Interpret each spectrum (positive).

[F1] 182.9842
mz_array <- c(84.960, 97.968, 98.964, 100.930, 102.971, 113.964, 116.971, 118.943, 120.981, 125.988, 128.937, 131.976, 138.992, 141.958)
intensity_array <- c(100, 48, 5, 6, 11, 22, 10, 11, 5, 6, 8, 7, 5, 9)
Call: Likely inorganic or metal-containing ion. Confidence 0.80. Elutes at 0.2 min.

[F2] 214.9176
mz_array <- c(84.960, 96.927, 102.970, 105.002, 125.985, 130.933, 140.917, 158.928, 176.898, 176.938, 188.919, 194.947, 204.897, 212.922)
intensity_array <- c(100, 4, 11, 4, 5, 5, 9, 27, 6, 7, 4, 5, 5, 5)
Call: Likely inorganic or metal-containing ion. Confidence 0.80. Elutes at 0.2 min.

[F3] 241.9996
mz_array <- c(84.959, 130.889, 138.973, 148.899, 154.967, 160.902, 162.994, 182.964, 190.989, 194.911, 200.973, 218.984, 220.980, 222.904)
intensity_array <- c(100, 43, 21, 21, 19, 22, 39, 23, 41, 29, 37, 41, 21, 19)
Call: Likely inorganic or metal-containing ion. Confidence 0.65. Elutes at 0.2 min.

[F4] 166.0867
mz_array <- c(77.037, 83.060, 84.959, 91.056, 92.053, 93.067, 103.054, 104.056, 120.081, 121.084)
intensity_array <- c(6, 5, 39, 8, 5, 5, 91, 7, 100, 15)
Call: [M+H]+ of C9H11NO2; probably Phenylalanine, NC(Cc1ccccc1)C(=O)O or a near isomer. Confidence 0.74. Elutes at 0.6 min.
Candidates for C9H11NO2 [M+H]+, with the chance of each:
Phenylalanine, NC(Cc1ccccc1)C(=O)O, p=45%
not listed, p=55%
Assigned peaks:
120.081: C8H10N+ loss of CH2O2
103.054: C8H7+ loss of CH5NO2

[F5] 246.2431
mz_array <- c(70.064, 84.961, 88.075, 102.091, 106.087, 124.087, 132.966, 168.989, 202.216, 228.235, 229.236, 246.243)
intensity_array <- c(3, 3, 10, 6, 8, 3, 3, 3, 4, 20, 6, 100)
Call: The ion is C14H32NO2+. This scan alone may not settle the call. Elutes at 4.6 min.

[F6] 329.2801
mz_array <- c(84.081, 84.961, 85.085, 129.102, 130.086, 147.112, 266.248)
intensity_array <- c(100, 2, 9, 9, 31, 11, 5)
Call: Tentatively Lauroyl Lysine, CCCCCCCCCCCC(=O)NCCCCC(N)C(=O)O or a related isomer (C18H36N2O3, [M+H]+). Confidence 0.64. Elutes at 5.2 min.
Candidates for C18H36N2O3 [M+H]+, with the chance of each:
Lauroyl Lysine, CCCCCCCCCCCC(=O)NCCCCC(N)C(=O)O, p=64%
Lys-C12:0, CCCCCCCCCCCC(=O)NC(CCCCN)C(=O)O, p=10%
not listed, p=26%
Assigned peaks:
266.248: C17H32NO+ loss of CH5NO2
147.112: C6H15N2O2+
130.086: C6H12NO2+
129.102: C6H13N2O+
84.081: C5H10N+

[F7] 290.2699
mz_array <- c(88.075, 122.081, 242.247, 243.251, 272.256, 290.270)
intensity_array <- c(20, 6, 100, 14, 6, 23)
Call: Likely formula C16H35NO3 ([M+H]+, ion C16H36NO3+). Confidence 0.81. Elutes at 5.3 min.
Candidates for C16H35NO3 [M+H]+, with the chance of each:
N,N-bis(2-hydroxyethyl)dodecan-1-amine oxide, CCCCCCCCCCCC[N+]([O-])(CCO)CCO, p=46%
not listed, p=54%
Assigned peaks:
290.270: precursor
242.247: C15H32NO+ loss of CH4O2
122.081: C4H12NO3+
88.075: C4H10NO+

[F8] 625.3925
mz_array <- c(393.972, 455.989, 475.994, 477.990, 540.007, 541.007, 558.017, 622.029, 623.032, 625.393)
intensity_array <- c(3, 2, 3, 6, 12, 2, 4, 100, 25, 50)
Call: Ion formula probably C34H57O10+. The call may need more than this one scan. Some main peaks are unassigned, so the spectrum may be mixed. Elutes at 6.8 min.

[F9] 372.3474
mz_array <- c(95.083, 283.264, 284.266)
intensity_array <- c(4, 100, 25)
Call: [M]+ of C22H46NO3; probably 2-hexadecanoyloxyethyl-(2-hydroxyethyl)-dimethylazanium, CCCCCCCCCCCCCCCC(=O)OCC[N+](C)(C)CCO or a near isomer. Confidence 0.82. Elutes at 6.9 min.
Candidates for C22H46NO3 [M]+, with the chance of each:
2-hexadecanoyloxyethyl-(2-hydroxyethyl)-dimethylazanium, CCCCCCCCCCCCCCCC(=O)OCC[N+](C)(C)CCO, p=82%
not listed, p=18%
Assigned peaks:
283.264: C18H35O2+ loss of C4H11NO

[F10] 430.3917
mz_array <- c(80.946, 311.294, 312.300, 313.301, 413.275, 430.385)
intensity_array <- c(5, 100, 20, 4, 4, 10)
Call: Tentatively bis(2-hydroxyethyl)-methyl-(2-octadecanoyloxyethyl)azanium, CCCCCCCCCCCCCCCCCC(=O)OCC[N+](C)(CCO)CCO or a related isomer (C25H52NO4, [M]+). Confidence 0.62. Elutes at 7.4 min.
Candidates, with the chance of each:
bis(2-hydroxyethyl)-methyl-(2-octadecanoyloxyethyl)azanium, CCCCCCCCCCCCCCCCCC(=O)OCC[N+](C)(CCO)CCO as [M]+, p=62%
2-(2-prop-2-enoxyethoxy)ethyl octadecanoate, C=CCOCCOCCOC(=O)CCCCCCCCCCCCCCCCC as [M+NH4]+, p=4%
2-[2-[2-(methylamino)ethoxy]ethoxy]ethyl octadecanoate, CCCCCCCCCCCCCCCCCC(=O)OCCOCCOCCNC as [M+H]+, p=3%
not listed, p=31%
Assigned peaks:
430.385: precursor
311.294: C20H39O2+

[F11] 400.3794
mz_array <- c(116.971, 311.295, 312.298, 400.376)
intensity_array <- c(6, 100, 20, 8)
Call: Likely formula C24H50NO3 ([M]+, ion C24H50NO3+). Confidence 0.82. Elutes at 7.7 min.
Candidates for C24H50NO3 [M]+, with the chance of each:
2-hydroxyethyl-dimethyl-(2-octadecanoyloxyethyl)azanium, CCCCCCCCCCCCCCCCCC(=O)OCC[N+](C)(C)CCO, p=42%
not listed, p=58%
Assigned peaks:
400.376: precursor
311.295: C20H39O2+ loss of C4H11NO

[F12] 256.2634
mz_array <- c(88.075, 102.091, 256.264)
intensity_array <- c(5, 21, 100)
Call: Tentatively Palmitamide, CCCCCCCCCCCCCCCC(N)=O or a related isomer (C16H33NO, [M+H]+). This scan alone may not settle the call. Confidence 0.66. Elutes at 7.9 min.
Candidates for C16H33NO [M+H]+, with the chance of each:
Palmitamide, CCCCCCCCCCCCCCCC(N)=O, p=29%
not listed, p=71%
Assigned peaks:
256.264: precursor
102.091: C5H12NO+
88.075: C4H10NO+

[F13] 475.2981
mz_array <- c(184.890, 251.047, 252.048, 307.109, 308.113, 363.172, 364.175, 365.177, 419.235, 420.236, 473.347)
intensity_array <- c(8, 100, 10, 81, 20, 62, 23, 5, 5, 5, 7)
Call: Likely formula C28H43O4P ([M+H]+, ion C28H44O4P+). Confidence 0.90. Elutes at 8.4 min.
Candidates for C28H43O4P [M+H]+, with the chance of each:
bis(2,4-ditert-butylphenyl) hydrogen phosphate, CC(C)(C)c1ccc(OP(=O)(O)Oc2ccc(C(C)(C)C)cc2C(C)(C)C)c(C(C)(C)C)c1, p=30%
bis(2,6-ditert-butylphenyl) hydrogen phosphate, CC(C)(C)c1cccc(C(C)(C)C)c1OP(=O)(O)Oc1c(C(C)(C)C)cccc1C(C)(C)C, p=7%
CC(C)(C)CC(C)(C)c1ccc(OP(=O)(O)Oc2ccc(C(C)(C)CC(C)(C)C)cc2)cc1, p=4%
bis(3,5-ditert-butylphenyl) hydrogen phosphate, CC(C)(C)c1cc(OP(=O)(O)Oc2cc(C(C)(C)C)cc(C(C)(C)C)c2)cc(C(C)(C)C)c1, p=3%
not listed, p=56%
Assigned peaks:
419.235: C24H36O4P+ loss of C4H8
363.172: C20H28O4P+
307.109: C16H20O4P+
251.047: C12H12O4P+

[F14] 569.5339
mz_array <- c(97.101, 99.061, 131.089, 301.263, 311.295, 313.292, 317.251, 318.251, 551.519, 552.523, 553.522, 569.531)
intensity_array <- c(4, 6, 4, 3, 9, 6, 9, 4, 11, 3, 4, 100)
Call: Likely inorganic or metal-containing ion. This scan alone may not settle the call. Confidence 0.78. Elutes at 8.5 min.

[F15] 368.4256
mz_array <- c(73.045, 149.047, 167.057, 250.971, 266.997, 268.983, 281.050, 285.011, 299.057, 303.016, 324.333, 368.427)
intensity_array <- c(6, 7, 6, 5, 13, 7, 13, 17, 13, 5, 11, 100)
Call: Ion formula probably C25H54N+. Elutes at 8.5 min.

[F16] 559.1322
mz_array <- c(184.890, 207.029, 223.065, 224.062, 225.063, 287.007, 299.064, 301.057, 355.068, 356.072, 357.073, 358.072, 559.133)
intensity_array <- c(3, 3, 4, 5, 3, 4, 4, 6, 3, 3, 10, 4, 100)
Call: Likely siloxane background ion. This scan alone may not settle the call. Confidence 0.93. Elutes at 8.5 min.

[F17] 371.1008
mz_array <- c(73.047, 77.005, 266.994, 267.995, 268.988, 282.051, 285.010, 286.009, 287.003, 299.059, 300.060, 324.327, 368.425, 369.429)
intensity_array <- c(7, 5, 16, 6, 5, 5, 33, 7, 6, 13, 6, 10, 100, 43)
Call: Likely siloxane background ion. This scan alone may not settle the call. Confidence 0.93. Elutes at 9.0 min.

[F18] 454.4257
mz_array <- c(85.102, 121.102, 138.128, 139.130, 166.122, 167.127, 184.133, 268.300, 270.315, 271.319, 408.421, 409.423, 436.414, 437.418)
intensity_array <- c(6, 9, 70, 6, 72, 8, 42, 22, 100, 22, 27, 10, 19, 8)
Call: Tentatively 10-(octadecylamino)-10-oxodecanoic acid, CCCCCCCCCCCCCCCCCCNC(=O)CCCCCCCCC(=O)O or a related isomer (C28H55NO3, [M+H]+). Confidence 0.69. Elutes at 9.2 min.
Candidates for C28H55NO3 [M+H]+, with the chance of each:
10-(octadecylamino)-10-oxodecanoic acid, CCCCCCCCCCCCCCCCCCNC(=O)CCCCCCCCC(=O)O, p=69%
not listed, p=31%
Assigned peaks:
436.414: C28H54NO2+ loss of H2O
408.421: C27H54NO+ loss of CH2O2
270.315: C18H40N+
268.300: C18H38N+
184.133: C10H18NO2+
166.122: C10H16NO+
138.128: C9H16N+
121.102: C9H13+
85.102: C6H13+

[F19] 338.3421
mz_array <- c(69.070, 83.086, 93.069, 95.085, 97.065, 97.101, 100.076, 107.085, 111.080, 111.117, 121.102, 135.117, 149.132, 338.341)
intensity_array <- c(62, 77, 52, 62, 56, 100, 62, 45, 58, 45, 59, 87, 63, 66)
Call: Likely formula C22H43NO ([M+H]+, ion C22H44NO+). Class: Fatty Acyls. Confidence 0.95. Elutes at 9.3 min.
Assigned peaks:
338.341: precursor
149.132: C11H17+
135.117: C10H15+
121.102: C9H13+
111.117: C8H15+
111.080: C7H11O+
107.085: C8H11+
100.076: C5H10NO+
97.101: C7H13+
97.065: C6H9O+
95.085: C7H11+
93.069: C7H9+
83.086: C6H11+
69.070: C5H9+

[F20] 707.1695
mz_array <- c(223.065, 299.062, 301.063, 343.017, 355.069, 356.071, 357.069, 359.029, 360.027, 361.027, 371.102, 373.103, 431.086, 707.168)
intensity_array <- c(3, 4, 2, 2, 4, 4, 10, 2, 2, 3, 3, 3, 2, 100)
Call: Likely siloxane background ion. This scan alone may not settle the call. Confidence 0.93. Elutes at 9.5 min.

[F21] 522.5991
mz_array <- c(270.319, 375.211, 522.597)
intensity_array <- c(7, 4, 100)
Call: Ion formula probably C36H76N+. This scan alone may not settle the call. Elutes at 9.8 min.

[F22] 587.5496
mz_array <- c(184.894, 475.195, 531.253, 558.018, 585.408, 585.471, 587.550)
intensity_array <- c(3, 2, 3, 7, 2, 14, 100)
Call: The ion is C36H72N2NaO2+. This ion alone may not settle the call. Elutes at 9.9 min.

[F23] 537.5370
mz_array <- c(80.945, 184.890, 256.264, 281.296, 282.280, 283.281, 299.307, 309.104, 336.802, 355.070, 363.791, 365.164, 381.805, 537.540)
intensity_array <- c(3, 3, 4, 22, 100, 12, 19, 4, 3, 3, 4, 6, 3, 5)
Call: [M+H]+ of C34H68N2O2; probably N-[2-(hexadecanoylamino)ethyl]hexadecanamide, CCCCCCCCCCCCCCCC(=O)NCCNC(=O)CCCCCCCCCCCCCCC or a near isomer. Confidence 0.71. Elutes at 9.9 min.
Candidates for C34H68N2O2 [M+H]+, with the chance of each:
N-[2-(hexadecanoylamino)ethyl]hexadecanamide, CCCCCCCCCCCCCCCC(=O)NCCNC(=O)CCCCCCCCCCCCCCC, p=71%
not listed, p=29%
Assigned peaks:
537.540: precursor
299.307: C18H39N2O+
282.280: C18H36NO+
281.296: C18H37N2+
256.264: C16H34NO+

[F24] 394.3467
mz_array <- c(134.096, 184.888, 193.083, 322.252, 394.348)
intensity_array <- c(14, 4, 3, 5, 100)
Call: Tentatively DODPA, CC(C)(C)CC(C)(C)c1ccc(Nc2ccc(C(C)(C)CC(C)(C)C)cc2)cc1 (C28H43N, [M+H]+). Confidence 0.56. Elutes at 9.9 min.
Candidates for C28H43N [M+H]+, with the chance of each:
DODPA, CC(C)(C)CC(C)(C)c1ccc(Nc2ccc(C(C)(C)CC(C)(C)C)cc2)cc1, p=56%
CCCCCC(C)(C)c1ccc(Nc2ccc(C(C)(C)CCCCC)cc2)cc1, p=5%
not listed, p=39%
Assigned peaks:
394.348: precursor
322.252: C23H32N+ loss of C5H12
134.096: C9H12N+

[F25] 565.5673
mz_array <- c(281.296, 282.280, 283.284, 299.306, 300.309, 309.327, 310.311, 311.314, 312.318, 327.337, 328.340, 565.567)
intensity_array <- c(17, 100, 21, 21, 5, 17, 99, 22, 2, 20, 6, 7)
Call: [M+H]+ of C36H72N2O2; probably N-[2-(hexadecanoylamino)ethyl]octadecanamide, CCCCCCCCCCCCCCCCCC(=O)NCCNC(=O)CCCCCCCCCCCCCCC or a near isomer. Class: Fatty Acyls. Confidence 0.73. Elutes at 10.0 min.
Candidates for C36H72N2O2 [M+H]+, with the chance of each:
N-[2-(hexadecanoylamino)ethyl]octadecanamide, CCCCCCCCCCCCCCCCCC(=O)NCCNC(=O)CCCCCCCCCCCCCCC, p=73%
not listed, p=27%
Assigned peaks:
565.567: precursor
327.337: C20H43N2O+
310.311: C20H40NO+
309.327: C20H41N2+
299.306: C18H39N2O+
282.280: C18H36NO+
281.296: C18H37N2+

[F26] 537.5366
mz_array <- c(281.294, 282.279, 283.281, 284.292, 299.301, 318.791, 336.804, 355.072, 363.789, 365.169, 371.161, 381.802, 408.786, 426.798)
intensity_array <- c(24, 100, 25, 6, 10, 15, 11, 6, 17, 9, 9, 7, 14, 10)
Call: Tentatively N-[2-(hexadecanoylamino)ethyl]hexadecanamide, CCCCCCCCCCCCCCCC(=O)NCCNC(=O)CCCCCCCCCCCCCCC or a related isomer (C34H68N2O2, [M+H]+). Elutes at 10.4 min.

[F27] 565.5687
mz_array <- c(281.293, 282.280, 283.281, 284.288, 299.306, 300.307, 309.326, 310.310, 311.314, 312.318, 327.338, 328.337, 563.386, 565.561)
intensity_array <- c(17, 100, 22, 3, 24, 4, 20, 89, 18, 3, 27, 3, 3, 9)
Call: [M+H]+ of C36H72N2O2; probably N-[2-(hexadecanoylamino)ethyl]octadecanamide, CCCCCCCCCCCCCCCCCC(=O)NCCNC(=O)CCCCCCCCCCCCCCC or a near isomer. Class: Fatty Acyls. Confidence 0.73. Elutes at 10.5 min.
Candidates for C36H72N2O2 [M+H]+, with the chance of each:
N-[2-(hexadecanoylamino)ethyl]octadecanamide, CCCCCCCCCCCCCCCCCC(=O)NCCNC(=O)CCCCCCCCCCCCCCC, p=73%
not listed, p=27%
Assigned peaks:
565.561: precursor
327.338: C20H43N2O+
310.310: C20H40NO+
309.326: C20H41N2+
299.306: C18H39N2O+
282.280: C18H36NO+

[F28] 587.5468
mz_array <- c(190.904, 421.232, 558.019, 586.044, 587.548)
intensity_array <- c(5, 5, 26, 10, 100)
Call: Likely inorganic or metal-containing ion. This scan alone may not settle the call. Confidence 0.74. Elutes at 10.6 min.

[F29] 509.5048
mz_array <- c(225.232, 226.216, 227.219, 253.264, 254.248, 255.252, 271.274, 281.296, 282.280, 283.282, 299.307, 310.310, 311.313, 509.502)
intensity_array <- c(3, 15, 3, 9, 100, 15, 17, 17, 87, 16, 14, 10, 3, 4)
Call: Tentatively N-[2-(tetradecanoylamino)ethyl]hexadecanamide, CCCCCCCCCCCCCCCC(=O)NCCNC(=O)CCCCCCCCCCCCC or a related isomer (C32H64N2O2, [M+H]+). Confidence 0.50. Elutes at 10.7 min.
Candidates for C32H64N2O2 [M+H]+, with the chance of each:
N-[2-(tetradecanoylamino)ethyl]hexadecanamide, CCCCCCCCCCCCCCCC(=O)NCCNC(=O)CCCCCCCCCCCCC, p=50%
not listed, p=50%
Assigned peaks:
509.502: precursor
310.310: C20H40NO+
299.307: C18H39N2O+
282.280: C18H36NO+
281.296: C18H37N2+
271.274: C16H35N2O+
254.248: C16H32NO+
253.264: C16H33N2+
226.216: C14H28NO+

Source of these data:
Organism: Acinonyx jubatus
Mass spectrometer: maXis
Material: Irrigation water
Data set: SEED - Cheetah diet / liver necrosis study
